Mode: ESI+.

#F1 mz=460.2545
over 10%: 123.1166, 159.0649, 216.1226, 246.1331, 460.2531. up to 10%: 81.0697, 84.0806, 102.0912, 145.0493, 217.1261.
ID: C22H38NO9+; most likely C22H37NO9 as [M+H]+. No structure assigned. (p = 0.83). Retention time: 3.0 min.
Possible structures for C22H37NO9 [M+H]+ (probability): COC(=O)CCC(=O)OC1CC(C)(C)N(CCOC(=O)CCC(=O)OCCO)C(C)(C)C1 (in silico), p=0.20 | not listed, p=0.80
Fragment ions: 81.0697 C6H9+ | 84.0806 C5H10N+ | 102.0912 C5H12NO+ | 123.1166 C9H15+ | 145.0493 C6H9O4+ | 159.0649 C7H11O4+ | 216.1226 C10H18NO4+ | 246.1331 C11H20NO5+ | 460.2531 C22H38NO9+ precursor

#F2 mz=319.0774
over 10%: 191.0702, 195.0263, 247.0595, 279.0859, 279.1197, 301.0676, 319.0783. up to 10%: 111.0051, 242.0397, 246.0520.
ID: Neutral losses: H2O to 301.0676. Retention time: 2.8 min.

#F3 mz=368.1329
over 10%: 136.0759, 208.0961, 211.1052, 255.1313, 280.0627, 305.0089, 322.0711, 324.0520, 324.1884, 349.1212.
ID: Tentative composition C17H22NO8+. This scan alone may not settle the call. Retention time: 3.0 min.

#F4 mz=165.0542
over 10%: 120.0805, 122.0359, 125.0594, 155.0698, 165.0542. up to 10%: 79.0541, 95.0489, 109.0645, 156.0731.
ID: Fragments with one fitting formula: 125.0594 C7H9O2+, 109.0645 C7H9O+. Retention time: 2.9 min.

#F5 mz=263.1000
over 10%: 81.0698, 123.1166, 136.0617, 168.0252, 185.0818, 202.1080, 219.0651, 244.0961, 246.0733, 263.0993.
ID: Neutral losses: NH3 to 246.0733. Fragments with one fitting formula: 136.0617 C5H6N5+, 81.0698 C6H9+. Possible markers: 136.0617 (protonated adenine). Retention time: 2.8 min.

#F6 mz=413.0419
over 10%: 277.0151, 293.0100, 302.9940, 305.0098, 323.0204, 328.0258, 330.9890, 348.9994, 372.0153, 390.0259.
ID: Probably not a sample metabolite as such: iron adduct ion, FeC18H17N2O6+. (p = 0.66). Retention time: 2.9 min.

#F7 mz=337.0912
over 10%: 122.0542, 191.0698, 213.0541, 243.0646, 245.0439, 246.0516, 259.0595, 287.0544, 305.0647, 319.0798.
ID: C16H17O8+; most likely C16H16O8 as [M+H]+. No structure assigned. (p = 0.88). Retention time: 2.9 min.
Fragment ions: 191.0698 C11H11O3+ | 213.0541 C13H9O3+ | 243.0646 C14H11O4+ | 245.0439 C13H9O5+ | 246.0516 C13H10O5+• | 259.0595 C14H11O5+ | 287.0544 C15H11O6+ | 305.0647 C15H13O7+ | 319.0798 C16H15O7+

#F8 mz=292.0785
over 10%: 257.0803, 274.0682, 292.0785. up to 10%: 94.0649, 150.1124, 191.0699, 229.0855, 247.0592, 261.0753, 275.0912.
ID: Tentative composition C12H15NNaO6+. Another ion of the same compound would help confirm this. Retention time: 2.9 min.

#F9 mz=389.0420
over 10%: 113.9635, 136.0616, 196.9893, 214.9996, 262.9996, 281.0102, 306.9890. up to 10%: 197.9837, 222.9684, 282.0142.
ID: Probably not a sample metabolite as such: iron adduct ion, FeC16H17N2O6+. (p = 0.89). Retention time: 2.8 min.

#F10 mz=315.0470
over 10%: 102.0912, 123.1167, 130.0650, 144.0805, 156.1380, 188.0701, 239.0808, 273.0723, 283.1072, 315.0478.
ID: Reads as metal adduct ion. (p = 0.54). Retention time: 3.0 min.

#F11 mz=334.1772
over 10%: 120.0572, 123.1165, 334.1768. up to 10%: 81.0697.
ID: C16H29ClNO4+; most likely C16H28ClNO4 as [M+H]+. No structure assigned. (p = 0.77). Retention time: 2.9 min.
Possible structures for C16H28ClNO4 [M+H]+ (probability): CC1(C)CC(OC(=O)CCCC(=O)O)CC(C)(C)N1CCCl (in silico), p=0.14 | not listed, p=0.86
Fragment ions: 81.0697 C6H9+ | 120.0572 C5H11ClN+ | 123.1165 C9H15+ | 334.1768 C16H29ClNO4+ precursor

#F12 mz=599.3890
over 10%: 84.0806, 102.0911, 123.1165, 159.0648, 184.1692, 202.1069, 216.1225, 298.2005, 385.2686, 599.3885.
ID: Tentative composition C31H55N2O9+. (p = 0.67). Retention time: 2.9 min.
Fragment ions: 84.0806 C5H10N+ | 102.0911 C5H12NO+ | 123.1165 C9H15+ | 159.0648 C7H11O4+ | 184.1692 C11H22NO+ | 202.1069 C9H16NO4+ | 216.1225 C10H18NO4+ | 298.2005 C16H28NO4+ | 385.2686 C20H37N2O5+ | 599.3885 C31H55N2O9+ precursor

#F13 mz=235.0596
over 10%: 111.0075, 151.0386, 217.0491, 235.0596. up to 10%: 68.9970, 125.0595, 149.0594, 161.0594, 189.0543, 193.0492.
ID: C12H11O5+; most likely C12H10O5 as [M+H]+. No structure assigned. (p = 0.86). Retention time: 3.0 min.
Possible structures for C12H10O5 [M+H]+ (probability): 6-(2,4-dihydroxy-6-methylphenyl)-4-hydroxypyran-2-one, Cc1cc(O)cc(O)c1-c1cc(O)cc(=O)o1, p=0.37 | 3-acetyl-4,7-dihydroxy-5-methylchromen-2-one, CC(=O)c1c(O)c2c(C)cc(O)cc2oc1=O, p=0.12 | 6-[(3,5-dihydroxyphenyl)methyl]-4-hydroxypyran-2-one, O=c1cc(O)cc(Cc2cc(O)cc(O)c2)o1, p=0.03 | not listed, p=0.48
Fragment ions: 68.9970 C3HO2+ | 111.0075 C5H3O3+ | 149.0594 C9H9O2+ | 151.0386 C8H7O3+ | 161.0594 C10H9O2+ | 189.0543 C11H9O3+ | 193.0492 C10H9O4+ | 217.0491 C12H9O4+ | 235.0596 C12H11O5+ precursor

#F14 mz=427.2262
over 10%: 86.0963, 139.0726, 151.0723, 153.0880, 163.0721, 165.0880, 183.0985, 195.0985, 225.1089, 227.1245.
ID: Fragments with one fitting formula: 86.0963 C5H12N+. Possible markers: 86.0963 (leucine or isoleucine immonium). Retention time: 2.9 min.

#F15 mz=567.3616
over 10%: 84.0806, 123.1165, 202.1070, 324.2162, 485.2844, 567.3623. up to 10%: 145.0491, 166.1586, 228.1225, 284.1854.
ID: C30H51N2O8+; most likely C30H50N2O8 as [M+H]+. No structure assigned. (p = 0.89). Retention time: 3.0 min.
Fragment ions: 84.0806 C5H10N+ | 123.1165 C9H15+ | 145.0491 C6H9O4+ | 166.1586 C11H20N+ | 202.1070 C9H16NO4+ | 228.1225 C11H18NO4+ | 284.1854 C15H26NO4+ | 324.2162 C18H30NO4+ | 485.2844 C24H41N2O8+ | 567.3623 C30H51N2O8+ precursor

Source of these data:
Sample origin: Alternaria
Mass spectrometer: Q Exactive
Method: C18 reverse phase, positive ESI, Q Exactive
Extract: ethyl acetate
Time: 3 weeks
Material: fungal culture extract
Data set: Chemical and Genetic Fungal Diversity
Tags: LCMS, ALTERNARIA
Accession: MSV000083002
